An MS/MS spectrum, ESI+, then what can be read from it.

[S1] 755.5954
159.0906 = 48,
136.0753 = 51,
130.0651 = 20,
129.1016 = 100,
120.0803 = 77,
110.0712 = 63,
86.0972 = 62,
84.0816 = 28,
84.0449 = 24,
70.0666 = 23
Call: Low-mass fragments fit 136.0753 C8H10NO+, 130.0651 C9H8N+. Commonly read as 136.0753 (tyrosine immonium), 130.0651 (indole methylene), though other structures fit. Eluted at 289 s.

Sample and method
Species: Rattus sp.
Instrument: maXis
Preparation in this study: C18 reversed-phase UHPLC with Bruker maXis Impact, positive polarity LC-MS/MS.
Material: pelvic floor muscle
Extract: dilution 1X
Data set: Rat Pelvic Floor Muscles Test Dataset Upload 2
MassIVE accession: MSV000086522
